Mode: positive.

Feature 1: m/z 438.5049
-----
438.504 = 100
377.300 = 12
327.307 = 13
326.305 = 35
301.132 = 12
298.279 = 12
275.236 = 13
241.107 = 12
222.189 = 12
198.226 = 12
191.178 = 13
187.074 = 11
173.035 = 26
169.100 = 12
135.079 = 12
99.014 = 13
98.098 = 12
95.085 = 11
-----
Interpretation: Low-mass fragments fit 95.085 C7H11+. RT 531 s.

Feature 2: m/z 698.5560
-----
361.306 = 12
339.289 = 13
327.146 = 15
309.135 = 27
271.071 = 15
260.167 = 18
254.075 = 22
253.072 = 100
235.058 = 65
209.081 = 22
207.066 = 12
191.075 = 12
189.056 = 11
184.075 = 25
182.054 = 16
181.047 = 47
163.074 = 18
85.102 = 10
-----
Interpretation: Tentative composition C40H76NO8+. RT 605 s.
Annotated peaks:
85.102: C6H13+
163.074: C10H11O2+
184.075: C12H10NO+
207.066: C11H11O4+
209.081: C11H13O4+
235.058: C12H11O5+
253.072: C12H13O6+
339.289: C21H39O3+

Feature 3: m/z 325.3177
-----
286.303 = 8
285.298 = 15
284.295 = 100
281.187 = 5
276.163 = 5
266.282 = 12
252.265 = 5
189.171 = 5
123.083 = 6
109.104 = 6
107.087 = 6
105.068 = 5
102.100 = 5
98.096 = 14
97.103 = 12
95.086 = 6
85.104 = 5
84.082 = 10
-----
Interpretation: Low-mass fragments fit 98.096 C6H12N+, 95.086 C7H11+, 84.082 C5H10N+. RT 609 s.

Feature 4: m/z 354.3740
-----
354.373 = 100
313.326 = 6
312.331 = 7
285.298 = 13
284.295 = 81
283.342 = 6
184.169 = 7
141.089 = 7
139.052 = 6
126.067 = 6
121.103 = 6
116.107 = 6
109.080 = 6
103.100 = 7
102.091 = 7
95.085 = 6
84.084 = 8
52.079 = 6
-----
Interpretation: Likely formula C23H47NO ([M+H]+, ion C23H48NO+). Class: Fatty Acyls. RT 622 s.
Ranked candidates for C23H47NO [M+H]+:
0.09 amylamine-C18:0, CCCCCCCCCCCCCCCCCC(=O)NCCCCC
0.07 N-(3-methylbutyl)octadecanamide, CCCCCCCCCCCCCCCCCC(=O)NCCC(C)C
0.84 other
Annotated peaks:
95.085: C7H11+
102.091: C5H12NO+
116.107: C6H14NO+
184.169: C11H22NO+
284.295: C18H38NO+
354.373: C23H48NO+ precursor

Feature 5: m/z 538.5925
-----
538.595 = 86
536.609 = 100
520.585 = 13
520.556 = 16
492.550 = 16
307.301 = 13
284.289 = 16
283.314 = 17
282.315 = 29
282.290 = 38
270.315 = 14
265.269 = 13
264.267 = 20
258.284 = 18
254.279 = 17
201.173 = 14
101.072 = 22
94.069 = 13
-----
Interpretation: Tentative composition C36H76NO+. This scan alone may not settle the call. Much of the strong signal is not assigned to this ion. RT 622 s.

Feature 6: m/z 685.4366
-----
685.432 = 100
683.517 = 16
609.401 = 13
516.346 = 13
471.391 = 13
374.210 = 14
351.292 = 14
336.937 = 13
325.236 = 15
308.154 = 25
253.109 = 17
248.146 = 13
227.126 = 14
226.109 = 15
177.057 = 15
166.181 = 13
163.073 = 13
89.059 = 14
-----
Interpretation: Composition C42H63NaO4P+; not identified further. Another ion of the same compound would help confirm this. RT 626 s.

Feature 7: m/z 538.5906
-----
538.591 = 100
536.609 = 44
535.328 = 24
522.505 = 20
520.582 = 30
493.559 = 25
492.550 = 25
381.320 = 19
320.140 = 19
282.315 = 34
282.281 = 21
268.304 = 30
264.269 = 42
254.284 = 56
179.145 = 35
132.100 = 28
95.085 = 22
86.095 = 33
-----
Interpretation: Tentative composition C36H76NO+. This scan alone may not settle the call. RT 639 s.

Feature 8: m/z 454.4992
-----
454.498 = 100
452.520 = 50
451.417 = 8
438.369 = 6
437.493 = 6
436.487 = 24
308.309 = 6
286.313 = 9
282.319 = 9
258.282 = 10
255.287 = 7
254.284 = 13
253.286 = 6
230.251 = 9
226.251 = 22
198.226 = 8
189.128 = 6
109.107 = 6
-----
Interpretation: Tentative composition C30H64NO+. This scan alone may not settle the call. RT 660 s.

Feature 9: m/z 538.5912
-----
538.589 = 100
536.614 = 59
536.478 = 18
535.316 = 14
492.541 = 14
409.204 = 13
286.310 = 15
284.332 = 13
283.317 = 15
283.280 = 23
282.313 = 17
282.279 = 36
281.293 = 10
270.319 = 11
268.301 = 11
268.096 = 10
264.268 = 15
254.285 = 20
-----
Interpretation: Tentative composition C36H76NO+. This scan alone may not settle the call. RT 669 s.

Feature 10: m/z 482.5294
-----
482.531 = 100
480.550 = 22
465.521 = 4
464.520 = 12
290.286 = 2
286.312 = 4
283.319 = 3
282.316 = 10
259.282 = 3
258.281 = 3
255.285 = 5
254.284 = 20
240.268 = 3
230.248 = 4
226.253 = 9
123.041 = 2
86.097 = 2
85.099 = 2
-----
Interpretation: Likely formula C32H67NO ([M+H]+, ion C32H68NO+). RT 762 s.
Ranked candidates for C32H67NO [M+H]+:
0.26 N-hexadecylhexadecan-1-amine oxide, CCCCCCCCCCCCCCCC[NH+]([O-])CCCCCCCCCCCCCCCC
0.05 CCCCCCCCCCCCCCCCCC[NH+]([O-])CCCCCCCCCCCCCC (in silico)
0.69 other
Annotated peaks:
86.097: C5H12N+
226.253: C15H32N+
230.248: C14H32NO+
240.268: C16H34N+
254.284: C17H36N+
282.316: C19H40N+
286.312: C18H40NO+
464.520: C32H66N+
482.531: C32H68NO+ precursor

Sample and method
Organism or sample type: Pseudomonas aeruginosa
MS platform: maXis
Strain: PACF09
Treatment: no bicarbonate (control)
Data set: Bicarbonate and Pseudomonas 3D
Accession: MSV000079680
